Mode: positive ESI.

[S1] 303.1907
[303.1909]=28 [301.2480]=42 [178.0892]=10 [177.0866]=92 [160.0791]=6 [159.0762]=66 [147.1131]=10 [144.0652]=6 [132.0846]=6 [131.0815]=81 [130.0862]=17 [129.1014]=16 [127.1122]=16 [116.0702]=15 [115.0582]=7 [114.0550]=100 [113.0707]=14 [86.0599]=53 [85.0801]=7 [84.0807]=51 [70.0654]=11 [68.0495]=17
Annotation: Likely formula C14H26N2O5 ([M+H]+, ion C14H27N2O5+). Class: Carboxylic acids and derivatives. Confidence 0.84. Elutes at 440 s.
Assigned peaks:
- 303.1909 C14H27N2O5+ precursor
- 177.0866 C6H13N2O4+
- 159.0762 C6H11N2O3+
- 147.1131 C6H15N2O2+
- 144.0652 C6H10NO3+
- 131.0815 C5H11N2O2+
- 130.0862 C6H12NO2+
- 129.1014 C6H13N2O+
- 127.1122 C8H15O+
- 116.0702 C5H10NO2+
- 114.0550 C5H8NO2+
- 113.0707 C5H9N2O+
- 86.0599 C4H8NO+
- 84.0807 C5H10N+
- 70.0654 C4H8N+
- 68.0495 C4H6N+

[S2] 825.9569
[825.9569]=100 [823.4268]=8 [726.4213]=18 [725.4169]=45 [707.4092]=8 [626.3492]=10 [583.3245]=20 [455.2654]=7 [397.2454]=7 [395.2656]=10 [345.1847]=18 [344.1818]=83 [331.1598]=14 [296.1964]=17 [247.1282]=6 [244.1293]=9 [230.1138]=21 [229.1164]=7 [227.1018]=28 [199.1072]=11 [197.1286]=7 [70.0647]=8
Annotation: Small ions: 70.0647 C4H8N+. Elutes at 441 s.

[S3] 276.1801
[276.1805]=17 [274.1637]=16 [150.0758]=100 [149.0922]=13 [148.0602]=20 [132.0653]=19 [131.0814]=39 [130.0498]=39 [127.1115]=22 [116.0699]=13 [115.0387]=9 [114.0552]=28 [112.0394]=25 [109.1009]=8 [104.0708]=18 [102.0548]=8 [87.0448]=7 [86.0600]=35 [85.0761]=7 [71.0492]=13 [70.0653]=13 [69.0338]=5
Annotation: Tentative composition C13H26NO5+. Confidence 0.82. Elutes at 442 s.
Assigned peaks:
- 276.1805 C13H26NO5+ precursor
- 150.0758 C5H12NO4+
- 148.0602 C5H10NO4+
- 132.0653 C5H10NO3+
- 130.0498 C5H8NO3+
- 127.1115 C8H15O+
- 116.0699 C5H10NO2+
- 115.0387 C5H7O3+
- 114.0552 C5H8NO2+
- 112.0394 C5H6NO2+
- 109.1009 C8H13+
- 104.0708 C4H10NO2+
- 102.0548 C4H8NO2+
- 87.0448 C4H7O2+
- 86.0600 C4H8NO+
- 71.0492 C4H7O+
- 70.0653 C4H8N+
- 69.0338 C4H5O+

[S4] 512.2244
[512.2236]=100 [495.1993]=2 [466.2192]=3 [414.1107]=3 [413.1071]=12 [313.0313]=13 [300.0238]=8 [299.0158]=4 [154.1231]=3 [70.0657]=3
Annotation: Precursor loses NH3 to 495.1993, CH2O2 to 466.2192. Small ions: 154.1231 C9H16NO+, 70.0657 C4H8N+. Possible markers: 70.0657 (proline immonium). Tentative formulas, best first: C26H35NNaO8+ 0.35; C23H34N3O10+ 0.17; C21H39NO11P+ 0.16. Elutes at 446 s.

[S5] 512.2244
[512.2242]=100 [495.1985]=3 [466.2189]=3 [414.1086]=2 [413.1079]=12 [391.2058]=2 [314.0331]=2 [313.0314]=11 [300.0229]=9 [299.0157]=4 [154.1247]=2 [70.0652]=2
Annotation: Precursor loses NH3 to 495.1985, CH2O2 to 466.2189. Small ions: 70.0652 C4H8N+. Possible markers: 70.0652 (proline immonium). Tentative formulas, best first: C24H38N3O5S2+ 0.13. Elutes at 445 s.

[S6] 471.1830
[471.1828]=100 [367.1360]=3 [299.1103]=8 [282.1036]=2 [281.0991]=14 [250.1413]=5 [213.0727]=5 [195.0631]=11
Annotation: [M+Na]+ of C20H32O11, probably CC(O)CC(=O)OC(C)CC(=O)OC(C)CC(=O)OC(C)CC(=O)OC(C)CC(=O)O. Class: Carboxylic acids and derivatives. Confidence 0.76. Elutes at 442 s.
Assigned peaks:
- 471.1828 C20H32NaO11+ precursor
- 367.1360 C16H24NaO8+
- 299.1103 C12H20NaO7+
- 281.0991 C12H18NaO6+
- 213.0727 C8H14NaO5+
- 195.0631 C8H12NaO4+
Chance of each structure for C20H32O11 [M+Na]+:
- CC(O)CC(=O)OC(C)CC(=O)OC(C)CC(=O)OC(C)CC(=O)OC(C)CC(=O)O 0.76
- something else 0.24

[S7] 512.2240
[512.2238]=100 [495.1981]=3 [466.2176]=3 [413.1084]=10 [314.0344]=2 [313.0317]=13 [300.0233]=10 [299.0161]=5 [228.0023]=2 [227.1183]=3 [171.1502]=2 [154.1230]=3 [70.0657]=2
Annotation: Precursor loses NH3 to 495.1981, CH2O2 to 466.2176. Small ions: 171.1502 C9H19N2O+, 154.1230 C9H16NO+, 70.0657 C4H8N+. Possible markers: 70.0657 (proline immonium). Tentative formulas, best first: C23H34N3O10+ 0.19; C24H38N3O5S2+ 0.17. Elutes at 443 s.

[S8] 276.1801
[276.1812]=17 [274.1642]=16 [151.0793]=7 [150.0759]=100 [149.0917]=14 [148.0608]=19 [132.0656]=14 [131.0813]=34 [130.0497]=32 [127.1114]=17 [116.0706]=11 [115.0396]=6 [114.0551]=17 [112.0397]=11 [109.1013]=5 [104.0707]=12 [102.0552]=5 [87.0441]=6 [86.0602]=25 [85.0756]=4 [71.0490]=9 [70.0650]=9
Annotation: Tentative composition C13H26NO5+. Confidence 0.82. Elutes at 440 s.
Assigned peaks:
- 276.1812 C13H26NO5+ precursor
- 150.0759 C5H12NO4+
- 148.0608 C5H10NO4+
- 132.0656 C5H10NO3+
- 130.0497 C5H8NO3+
- 127.1114 C8H15O+
- 116.0706 C5H10NO2+
- 115.0396 C5H7O3+
- 114.0551 C5H8NO2+
- 112.0397 C5H6NO2+
- 109.1013 C8H13+
- 104.0707 C4H10NO2+
- 102.0552 C4H8NO2+
- 87.0441 C4H7O2+
- 86.0602 C4H8NO+
- 71.0490 C4H7O+
- 70.0650 C4H8N+

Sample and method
Organism: Burkholderia cenocepacia
Instrument: impact II
Sample metadata: method: positive mode, impact II; genotype: wild type; medium: M9 minimal medium; strain: K56-2; extract: C18 SPE
Data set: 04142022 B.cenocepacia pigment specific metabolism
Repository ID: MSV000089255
